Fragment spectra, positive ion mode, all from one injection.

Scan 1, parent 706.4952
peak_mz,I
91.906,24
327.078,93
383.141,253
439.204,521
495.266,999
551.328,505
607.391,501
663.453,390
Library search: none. Tentative formulas, best first: C46H64N3O3+, score 0.31. tR 11.9 min.

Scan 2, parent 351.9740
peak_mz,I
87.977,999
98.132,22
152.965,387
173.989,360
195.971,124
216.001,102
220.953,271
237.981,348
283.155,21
Likely inorganic or metal-containing ion. (p = 0.80). tR 12.0 min.

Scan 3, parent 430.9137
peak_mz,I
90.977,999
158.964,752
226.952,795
Probably not a sample metabolite as such: salt cluster ion, C6H6O12Na7+. (p = 0.84). tR 12.0 min.

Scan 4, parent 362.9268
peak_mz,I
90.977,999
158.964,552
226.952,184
Likely inorganic or metal-containing ion. (p = 0.80). tR 11.8 min.

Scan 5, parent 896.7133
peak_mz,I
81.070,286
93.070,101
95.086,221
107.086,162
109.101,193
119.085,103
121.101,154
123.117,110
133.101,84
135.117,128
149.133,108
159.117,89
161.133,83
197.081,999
Tentative composition C59H94NO5+. (p = 0.50). tR 12.1 min.

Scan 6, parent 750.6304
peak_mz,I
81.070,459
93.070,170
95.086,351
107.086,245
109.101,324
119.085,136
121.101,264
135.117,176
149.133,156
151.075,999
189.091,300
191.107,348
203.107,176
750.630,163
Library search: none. Tentative formulas, best first: C49H85NO2P+, score 0.10. Low-mass fragments fit 109.101 C8H13+, 95.086 C7H11+, 81.070 C6H9+. tR 12.1 min.

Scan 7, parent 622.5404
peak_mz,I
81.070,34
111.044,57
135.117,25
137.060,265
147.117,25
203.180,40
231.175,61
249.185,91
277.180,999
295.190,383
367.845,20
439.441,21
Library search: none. Tentative formulas, best first: C38H72NO5+, score 0.89. If right, neutral C38H68O5, [M+NH4]+. If C38H72NO5+: assigned ions: 295.190 C17H27O4+, 277.180 C17H25O3+, 249.185 C16H25O2+, 231.175 C16H23O+, 137.060 C8H9O2+, 111.044 C6H7O2+. tR 12.0 min.

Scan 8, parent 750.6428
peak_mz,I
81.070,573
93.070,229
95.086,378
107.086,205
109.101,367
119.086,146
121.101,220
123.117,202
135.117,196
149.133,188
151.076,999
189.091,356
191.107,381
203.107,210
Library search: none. No formula scored well. Low-mass fragments fit 109.101 C8H13+, 95.086 C7H11+, 81.070 C6H9+. tR 12.0 min.

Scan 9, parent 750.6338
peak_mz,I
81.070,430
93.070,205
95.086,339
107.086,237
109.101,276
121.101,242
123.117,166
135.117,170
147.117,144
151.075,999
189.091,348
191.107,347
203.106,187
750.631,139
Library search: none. No formula scored well. Low-mass fragments fit 109.101 C8H13+, 95.086 C7H11+, 81.070 C6H9+. tR 12.0 min.

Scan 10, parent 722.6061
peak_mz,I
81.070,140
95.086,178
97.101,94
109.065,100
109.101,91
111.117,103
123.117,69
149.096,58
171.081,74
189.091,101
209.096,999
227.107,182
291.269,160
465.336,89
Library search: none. Tentative formulas, best first: C47H80NO4+, score 0.24. Low-mass fragments fit 111.117 C8H15+, 95.086 C7H11+, 81.070 C6H9+. tR 12.1 min.

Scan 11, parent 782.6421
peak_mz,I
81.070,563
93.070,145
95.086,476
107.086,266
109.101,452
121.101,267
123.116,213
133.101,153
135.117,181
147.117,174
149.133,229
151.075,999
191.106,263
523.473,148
Peaks explained: 151.075 C9H11O2+, 95.086 C7H11+, 81.070 C6H9+. Tentative composition C53H84NO3+. (p = 0.61). tR 12.1 min.
Ranked candidates for C53H80O3 [M+NH4]+: CC(C)=CCCC(C)=CCCC(C)=CCCC(C)=CCCC(C)=CCCC(C)=CCCC(C)=CCCC(C)=CC(O)CC(C)=CCC1=CC(=O)C(C)=C(C)C1=O (10%) | not listed (90%)

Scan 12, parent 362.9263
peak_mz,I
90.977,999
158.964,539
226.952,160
Probably not a sample metabolite as such: salt cluster ion, C5H5O10Na6+. (p = 0.94). tR 12.1 min.

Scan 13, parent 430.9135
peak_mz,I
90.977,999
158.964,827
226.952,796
Probably not a sample metabolite as such: salt cluster ion, C6H6O12Na7+. (p = 0.84). tR 12.2 min.

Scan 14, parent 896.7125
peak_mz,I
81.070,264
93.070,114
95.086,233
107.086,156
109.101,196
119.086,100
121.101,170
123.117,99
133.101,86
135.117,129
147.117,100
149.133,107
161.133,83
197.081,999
Fragments: 197.081 C10H13O4+, 95.086 C7H11+, 81.070 C6H9+. Tentative composition C59H94NO5+. (p = 0.50). tR 12.3 min.

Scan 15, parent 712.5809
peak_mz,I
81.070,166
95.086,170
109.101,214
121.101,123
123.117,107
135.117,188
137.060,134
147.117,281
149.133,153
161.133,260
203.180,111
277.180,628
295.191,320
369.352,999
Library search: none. No formula scored well. Low-mass fragments fit 161.133 C12H17+, 147.117 C11H15+, 109.101 C8H13+. tR 12.3 min.

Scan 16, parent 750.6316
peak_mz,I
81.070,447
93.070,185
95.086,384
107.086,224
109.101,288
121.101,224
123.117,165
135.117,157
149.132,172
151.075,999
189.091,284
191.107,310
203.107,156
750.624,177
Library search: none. Tentative formulas, best first: C49H85NO2P+, score 0.25. Low-mass fragments fit 109.101 C8H13+, 95.086 C7H11+, 81.070 C6H9+. tR 12.0 min.

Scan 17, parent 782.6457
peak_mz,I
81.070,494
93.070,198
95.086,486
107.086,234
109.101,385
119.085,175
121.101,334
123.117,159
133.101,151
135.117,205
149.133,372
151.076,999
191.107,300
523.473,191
Peaks explained: 151.076 C9H11O2+, 95.086 C7H11+, 81.070 C6H9+. Tentative composition C53H84NO3+. (p = 0.61). tR 12.1 min.
Ranked candidates for C53H80O3 [M+NH4]+: CC(C)=CCCC(C)=CCCC(C)=CCCC(C)=CCCC(C)=CCCC(C)=CCCC(C)=CCCC(C)=CC(O)CC(C)=CCC1=CC(=O)C(C)=C(C)C1=O (10%) | not listed (90%)

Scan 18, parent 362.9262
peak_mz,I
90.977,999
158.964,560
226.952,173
Probably not a sample metabolite as such: salt cluster ion, C5H5O10Na6+. (p = 0.94). tR 12.2 min.

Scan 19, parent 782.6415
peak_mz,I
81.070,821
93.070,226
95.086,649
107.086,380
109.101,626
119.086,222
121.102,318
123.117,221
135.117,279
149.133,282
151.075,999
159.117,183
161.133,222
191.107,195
Peaks explained: 151.075 C9H11O2+, 95.086 C7H11+, 81.070 C6H9+. Tentative composition C53H84NO3+. (p = 0.61). tR 11.8 min.
Ranked candidates for C53H80O3 [M+NH4]+: CC(C)=CCCC(C)=CCCC(C)=CCCC(C)=CCCC(C)=CCCC(C)=CCCC(C)=CCCC(C)=CC(O)CC(C)=CCC1=CC(=O)C(C)=C(C)C1=O (10%) | not listed (90%)

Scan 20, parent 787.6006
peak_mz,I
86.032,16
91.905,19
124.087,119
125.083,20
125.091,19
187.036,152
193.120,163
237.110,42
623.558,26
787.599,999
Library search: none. No formula scored well. Low-mass fragments fit 125.083 C5H9N4+, 124.087 C6H10N3+. tR 11.8 min.

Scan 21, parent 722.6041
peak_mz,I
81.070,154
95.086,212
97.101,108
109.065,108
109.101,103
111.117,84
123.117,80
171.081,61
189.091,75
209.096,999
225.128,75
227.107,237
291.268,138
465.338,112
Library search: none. Tentative formulas, best first: C42H80N3O6+, score 0.13. Low-mass fragments fit 97.101 C7H13+, 95.086 C7H11+, 81.070 C6H9+. tR 12.2 min.

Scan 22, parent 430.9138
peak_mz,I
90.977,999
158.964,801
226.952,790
Probably not a sample metabolite as such: salt cluster ion, C6H6O12Na7+. (p = 0.84). tR 12.1 min.

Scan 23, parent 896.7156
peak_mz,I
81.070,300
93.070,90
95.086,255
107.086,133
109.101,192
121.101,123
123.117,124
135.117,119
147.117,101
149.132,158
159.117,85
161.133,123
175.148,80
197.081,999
Fragment formulas: 197.081 C10H13O4+, 81.070 C6H9+. Tentative composition C59H94NO5+. (p = 0.50). tR 12.0 min.

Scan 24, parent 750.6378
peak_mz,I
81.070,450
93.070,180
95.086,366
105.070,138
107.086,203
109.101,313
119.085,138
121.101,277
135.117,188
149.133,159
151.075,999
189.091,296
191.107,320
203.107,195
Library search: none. Tentative formulas, best first: C42H89NO7P+, score 0.32; C49H84NO4+, score 0.11. Low-mass fragments fit 109.101 C8H13+, 95.086 C7H11+, 81.070 C6H9+. tR 12.0 min.

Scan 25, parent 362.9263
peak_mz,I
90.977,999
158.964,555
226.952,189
Likely inorganic or metal-containing ion. (p = 0.80). tR 12.0 min.

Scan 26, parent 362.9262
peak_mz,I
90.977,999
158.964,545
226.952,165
Probably not a sample metabolite as such: salt cluster ion, C5H5O10Na6+. (p = 0.94). tR 11.9 min.

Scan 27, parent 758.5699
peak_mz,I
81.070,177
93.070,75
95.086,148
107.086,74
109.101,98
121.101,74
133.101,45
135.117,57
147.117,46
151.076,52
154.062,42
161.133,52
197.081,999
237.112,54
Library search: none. Tentative formulas, best first: C42H81NO8P+, score 0.86. If right, neutral C42H80NO8P, [M+H]+. If C42H81NO8P+: fragments: 197.081 C10H13O4+, 109.101 C8H13+, 95.086 C7H11+, 81.070 C6H9+. tR 12.1 min.

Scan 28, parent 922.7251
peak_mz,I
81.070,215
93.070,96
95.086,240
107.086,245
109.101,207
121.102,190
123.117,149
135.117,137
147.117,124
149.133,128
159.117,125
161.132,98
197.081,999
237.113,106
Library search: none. No formula scored well. Low-mass fragments fit 107.086 C8H11+, 95.086 C7H11+, 81.070 C6H9+. tR 12.3 min.

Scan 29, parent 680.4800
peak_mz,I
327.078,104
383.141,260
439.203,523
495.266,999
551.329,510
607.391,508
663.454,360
Main product ions: 607.391 C38H56O4P+, 551.329 C34H48O4P+, 495.266 C30H40O4P+, 439.203 C26H32O4P+. [M+NH4]+ of C42H63O4P, probably Tris(2,4-di-tert-butylphenyl)phosphate, CC(C)(C)c1ccc(OP(=O)(Oc2ccc(C(C)(C)C)cc2C(C)(C)C)Oc2ccc(C(C)(C)C)cc2C(C)(C)C)c(C(C)(C)C)c1. (p = 0.84). tR 11.9 min.
Ranked candidates for C42H63O4P [M+NH4]+: Tris(2,4-di-tert-butylphenyl)phosphate, CC(C)(C)c1ccc(OP(=O)(Oc2ccc(C(C)(C)C)cc2C(C)(C)C)Oc2ccc(C(C)(C)C)cc2C(C)(C)C)c(C(C)(C)C)c1 (84%) | not listed (16%)

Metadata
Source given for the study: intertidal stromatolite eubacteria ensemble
Acquired on: Q Exactive
Preparation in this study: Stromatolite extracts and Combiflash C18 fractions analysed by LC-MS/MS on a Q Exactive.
Setting: intertidal pool
Project: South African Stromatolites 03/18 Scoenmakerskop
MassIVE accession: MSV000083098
